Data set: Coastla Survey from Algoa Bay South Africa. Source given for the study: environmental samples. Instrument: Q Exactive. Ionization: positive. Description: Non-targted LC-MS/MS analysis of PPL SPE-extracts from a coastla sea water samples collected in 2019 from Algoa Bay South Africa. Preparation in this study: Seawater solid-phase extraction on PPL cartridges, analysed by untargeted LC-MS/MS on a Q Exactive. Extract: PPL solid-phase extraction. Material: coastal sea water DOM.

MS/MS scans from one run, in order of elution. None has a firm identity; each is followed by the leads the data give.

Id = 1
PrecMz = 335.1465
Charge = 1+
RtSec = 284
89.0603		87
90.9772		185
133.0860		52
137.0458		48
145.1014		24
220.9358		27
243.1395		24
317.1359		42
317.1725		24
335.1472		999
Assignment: C16H24NaO6+; most likely C16H24O6 as [M+Na]+. No structure assigned.

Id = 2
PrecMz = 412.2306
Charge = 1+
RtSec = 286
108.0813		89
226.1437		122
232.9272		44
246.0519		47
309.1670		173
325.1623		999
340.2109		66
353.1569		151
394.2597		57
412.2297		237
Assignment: Candidate ion formulas, none certain: C19H35NNaO7+, score 0.12. Precursor loses C3H9N to 353.1569. Fragments with one fitting formula: 108.0813 C7H10N+.

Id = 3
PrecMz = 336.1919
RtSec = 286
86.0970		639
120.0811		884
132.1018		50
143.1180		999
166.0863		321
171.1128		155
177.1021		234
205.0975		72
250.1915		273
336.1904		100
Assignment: [M+H]+ of C17H25N3O4; a weak lead is Gly-Leu-Phe, CC(C)CC(NC(=O)CN)C(=O)NC(Cc1ccccc1)C(=O)O or something close to it.
Possible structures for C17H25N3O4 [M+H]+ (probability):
Gly-Leu-Phe, CC(C)CC(NC(=O)CN)C(=O)NC(Cc1ccccc1)C(=O)O: 0.29
Gly-Phe-Leu, CC(C)CC(NC(=O)C(Cc1ccccc1)NC(=O)CN)C(=O)O: 0.05
Gly-Phe-Ile, CCC(C)C(NC(=O)C(Cc1ccccc1)NC(=O)CN)C(=O)O: 0.05
Gly-Ile-Phe, CCC(C)C(NC(=O)CN)C(=O)NC(Cc1ccccc1)C(=O)O: 0.05
something else: 0.56
Annotated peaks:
336.1904 C17H26N3O4+ (precursor)
250.1915 C14H24N3O+ (loss of C3H2O3)
205.0975 C11H13N2O2+
177.1021 C10H13N2O+
171.1128 C8H15N2O2+
166.0863 C9H12NO2+
143.1180 C7H15N2O+
132.1018 C6H14NO2+
120.0811 C8H10N+
86.0970 C5H12N+

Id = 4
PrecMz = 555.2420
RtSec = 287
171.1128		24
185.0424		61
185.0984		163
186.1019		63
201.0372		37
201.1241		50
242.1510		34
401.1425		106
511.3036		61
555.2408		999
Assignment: Fragments with one fitting formula: 171.1128 C8H15N2O2+.

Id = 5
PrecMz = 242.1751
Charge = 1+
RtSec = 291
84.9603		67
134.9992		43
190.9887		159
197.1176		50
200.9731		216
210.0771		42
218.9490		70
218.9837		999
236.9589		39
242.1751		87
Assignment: Tentative composition C13H24NO3+. This ion alone may not settle the call. Some main peaks are unassigned, so the spectrum may be mixed.

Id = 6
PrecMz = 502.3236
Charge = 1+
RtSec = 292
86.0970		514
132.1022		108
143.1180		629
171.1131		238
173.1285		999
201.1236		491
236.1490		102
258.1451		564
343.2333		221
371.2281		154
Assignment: C23H44N5O7+; most likely C23H43N5O7 as [M+H]+. No structure assigned.
Annotated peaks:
371.2281 C17H31N4O5+
343.2333 C16H31N4O4+
258.1451 C11H20N3O4+
236.1490 C10H22NO5+
201.1236 C9H17N2O3+
173.1285 C8H17N2O2+
171.1131 C8H15N2O2+
143.1180 C7H15N2O+
132.1022 C6H14NO2+
86.0970 C5H12N+

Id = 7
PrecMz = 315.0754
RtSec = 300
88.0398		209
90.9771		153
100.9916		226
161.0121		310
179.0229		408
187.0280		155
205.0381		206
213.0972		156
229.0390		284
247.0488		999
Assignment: Fragments with one fitting formula: 88.0398 C3H6NO2+.

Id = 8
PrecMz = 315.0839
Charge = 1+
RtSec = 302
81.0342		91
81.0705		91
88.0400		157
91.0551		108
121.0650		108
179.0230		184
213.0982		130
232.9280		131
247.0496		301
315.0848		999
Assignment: Fragments with one fitting formula: 121.0650 C8H9O+, 88.0400 C3H6NO2+, 81.0705 C6H9+, 81.0342 C5H5O+.

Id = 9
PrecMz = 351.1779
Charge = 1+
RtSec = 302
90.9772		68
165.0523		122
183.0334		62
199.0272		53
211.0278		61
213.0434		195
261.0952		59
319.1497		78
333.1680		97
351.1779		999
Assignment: C17H28NaO6+; most likely C17H28O6 as [M+Na]+. No structure assigned.

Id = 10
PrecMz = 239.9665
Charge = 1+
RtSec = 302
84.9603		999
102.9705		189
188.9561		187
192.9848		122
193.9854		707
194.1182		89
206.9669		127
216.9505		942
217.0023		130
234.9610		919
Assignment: Likely inorganic or metal-containing ion.

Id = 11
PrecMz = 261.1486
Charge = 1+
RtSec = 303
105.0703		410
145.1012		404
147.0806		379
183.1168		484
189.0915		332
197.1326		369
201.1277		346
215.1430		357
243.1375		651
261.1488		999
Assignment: Precursor loses H2O to 243.1375, CH2O2 to 215.1430, C2H4O2 to 201.1277, CH2O2 + H2O to 197.1326. Fragments with one fitting formula: 145.1012 C11H13+, 105.0703 C8H9+.

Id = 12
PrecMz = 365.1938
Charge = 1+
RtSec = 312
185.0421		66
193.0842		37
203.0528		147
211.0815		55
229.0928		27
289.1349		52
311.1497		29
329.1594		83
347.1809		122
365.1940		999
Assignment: Ion formula C18H30NaO6+; adduct and structure open. This ion alone may not settle the call.

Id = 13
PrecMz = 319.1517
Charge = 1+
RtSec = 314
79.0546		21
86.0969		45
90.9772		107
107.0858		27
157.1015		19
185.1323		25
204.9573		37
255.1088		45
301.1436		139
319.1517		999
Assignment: Fragments with one fitting formula: 157.1015 C12H13+, 107.0858 C8H11+, 86.0969 C5H12N+, 79.0546 C6H7+.

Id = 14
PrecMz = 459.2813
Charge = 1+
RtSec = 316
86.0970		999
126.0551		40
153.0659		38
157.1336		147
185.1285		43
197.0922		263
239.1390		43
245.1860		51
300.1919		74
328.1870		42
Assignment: C21H39N4O7+; most likely C21H38N4O7 as [M+H]+. No structure assigned. Class: Carboxylic acids and derivatives.
Annotated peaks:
328.1870 C15H26N3O5+
300.1919 C14H26N3O4+
245.1860 C12H25N2O3+
239.1390 C12H19N2O3+
197.0922 C9H13N2O3+
185.1285 C9H17N2O2+
157.1336 C8H17N2O+
86.0970 C5H12N+

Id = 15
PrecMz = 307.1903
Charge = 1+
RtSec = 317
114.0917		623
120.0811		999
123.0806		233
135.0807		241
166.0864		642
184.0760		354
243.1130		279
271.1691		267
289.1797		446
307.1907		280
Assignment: Precursor loses H2O to 289.1797, 2 H2O to 271.1691. Fragments with one fitting formula: 135.0807 C9H11O+, 123.0806 C8H11O+, 120.0811 C8H10N+, 114.0917 C6H12NO+.

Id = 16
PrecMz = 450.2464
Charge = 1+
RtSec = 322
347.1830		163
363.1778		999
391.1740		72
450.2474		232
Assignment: Candidate ion formulas, none certain: C22H37NNaO7+, score 0.38; C28H36NO2S+, score 0.24.

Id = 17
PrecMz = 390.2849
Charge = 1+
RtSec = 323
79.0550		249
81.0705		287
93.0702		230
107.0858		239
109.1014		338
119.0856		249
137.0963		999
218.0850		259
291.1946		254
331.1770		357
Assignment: C20H40NO6+; most likely C20H36O6 as [M+NH4]+. No structure assigned.
Annotated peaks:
137.0963 C9H13O+
119.0856 C9H11+
109.1014 C8H13+
107.0858 C8H11+
93.0702 C7H9+
81.0705 C6H9+
79.0550 C6H7+

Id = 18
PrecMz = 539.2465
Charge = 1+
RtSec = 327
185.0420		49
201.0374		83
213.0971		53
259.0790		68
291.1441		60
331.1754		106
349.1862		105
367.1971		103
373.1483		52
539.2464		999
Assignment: No annotation.

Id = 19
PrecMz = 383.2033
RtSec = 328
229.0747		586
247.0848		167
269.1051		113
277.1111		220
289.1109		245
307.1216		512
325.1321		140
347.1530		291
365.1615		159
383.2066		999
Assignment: Tentative composition C18H32NaO7+. This ion alone may not settle the call. Some main peaks are unassigned, so the spectrum may be mixed.

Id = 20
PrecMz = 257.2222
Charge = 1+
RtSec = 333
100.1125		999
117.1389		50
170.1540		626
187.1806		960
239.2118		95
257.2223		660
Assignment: C14H29N2O2+; most likely C14H28N2O2 as [M+H]+. No structure assigned.
Possible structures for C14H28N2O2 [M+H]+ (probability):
N-[6-(butanoylamino)hexyl]butanamide, CCCC(=O)NCCCCCCNC(=O)CCC: 0.30
something else: 0.70
Annotated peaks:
257.2223 C14H29N2O2+ (precursor)
239.2118 C14H27N2O+ (loss of H2O)
187.1806 C10H23N2O+ (loss of C4H6O)
170.1540 C10H20NO+ (loss of C4H9NO)
117.1389 C6H17N2+
100.1125 C6H14N+

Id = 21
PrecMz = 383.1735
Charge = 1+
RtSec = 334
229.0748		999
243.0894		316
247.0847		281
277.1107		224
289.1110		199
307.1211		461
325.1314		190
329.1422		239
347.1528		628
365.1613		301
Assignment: Candidate ion formulas, none certain: C19H28ClN2O4+, score 0.08. Precursor loses 2 H2O to 347.1528, 3 H2O to 329.1422.

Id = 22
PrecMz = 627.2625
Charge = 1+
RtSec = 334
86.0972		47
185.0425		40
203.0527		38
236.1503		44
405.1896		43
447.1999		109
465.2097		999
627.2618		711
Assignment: Tentative composition C28H44NaO14+.
Annotated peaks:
627.2618 C28H44NaO14+ (precursor)
465.2097 C22H34NaO9+
447.1999 C22H32NaO8+
405.1896 C20H30NaO7+
185.0425 C6H10NaO5+

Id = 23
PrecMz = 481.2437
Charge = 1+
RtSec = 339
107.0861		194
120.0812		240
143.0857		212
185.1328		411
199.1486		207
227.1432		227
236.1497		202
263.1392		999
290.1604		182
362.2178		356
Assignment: Fragments with one fitting formula: 143.0857 C11H11+, 120.0812 C8H10N+, 107.0861 C8H11+.

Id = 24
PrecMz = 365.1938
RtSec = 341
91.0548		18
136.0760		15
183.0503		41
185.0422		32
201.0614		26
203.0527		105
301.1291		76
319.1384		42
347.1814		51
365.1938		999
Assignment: Fragments with one fitting formula: 136.0760 C8H10NO+, 91.0548 C7H7+.

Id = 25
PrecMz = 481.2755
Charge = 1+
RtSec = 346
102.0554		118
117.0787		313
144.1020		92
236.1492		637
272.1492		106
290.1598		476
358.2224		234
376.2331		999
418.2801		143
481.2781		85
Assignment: Candidate ion formulas, none certain: C21H41N2O10+, score 0.62. Under C21H41N2O10+: fragments: 376.2331 C18H34NO7+, 358.2224 C18H32NO6+, 290.1598 C13H24NO6+, 272.1492 C13H22NO5+, 236.1492 C10H22NO5+, 144.1020 C7H14NO2+, 102.0554 C4H8NO2+.

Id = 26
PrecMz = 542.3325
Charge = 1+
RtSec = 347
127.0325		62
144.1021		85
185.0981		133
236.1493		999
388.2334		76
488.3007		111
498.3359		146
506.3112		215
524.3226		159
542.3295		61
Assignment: C28H48NO9+; most likely C28H47NO9 as [M+H]+. No structure assigned.
Annotated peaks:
542.3295 C28H48NO9+ (precursor)
524.3226 C28H46NO8+ (loss of H2O)
506.3112 C28H44NO7+ (loss of 2 H2O)
488.3007 C28H42NO6+ (loss of 3 H2O)
388.2334 C19H34NO7+
236.1493 C10H22NO5+
144.1021 C7H14NO2+

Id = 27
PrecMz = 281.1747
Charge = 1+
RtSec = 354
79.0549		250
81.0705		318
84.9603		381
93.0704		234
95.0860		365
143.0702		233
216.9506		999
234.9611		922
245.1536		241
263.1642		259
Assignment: Ion formula C16H25O4+; adduct and structure open.
Annotated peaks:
263.1642 C16H23O3+ (loss of H2O)
245.1536 C16H21O2+ (loss of 2 H2O)
143.0702 C7H11O3+
95.0860 C7H11+
93.0704 C7H9+
81.0705 C6H9+
79.0549 C6H7+

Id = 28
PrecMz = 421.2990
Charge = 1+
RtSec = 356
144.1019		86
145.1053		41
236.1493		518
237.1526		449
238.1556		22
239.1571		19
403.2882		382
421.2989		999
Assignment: Precursor loses H2O to 403.2882. Fragments with one fitting formula: 144.1019 C7H14NO2+.

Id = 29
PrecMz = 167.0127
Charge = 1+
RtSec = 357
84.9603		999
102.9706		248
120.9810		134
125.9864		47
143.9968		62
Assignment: Reads as calcium adduct ion (CaC5H7N2O2+).

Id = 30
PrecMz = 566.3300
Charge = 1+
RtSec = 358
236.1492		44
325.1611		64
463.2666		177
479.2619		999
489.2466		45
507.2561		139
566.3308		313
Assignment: C28H49NNaO9+; most likely C28H49NO9 as [M+Na]+. No structure assigned. This ion alone may not settle the call.
Annotated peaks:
566.3308 C28H49NNaO9+ (precursor)
507.2561 C25H40NaO9+ (loss of C3H9N)
479.2619 C24H40NaO8+ (loss of C4H9NO)
463.2666 C24H40NaO7+
236.1492 C10H22NO5+
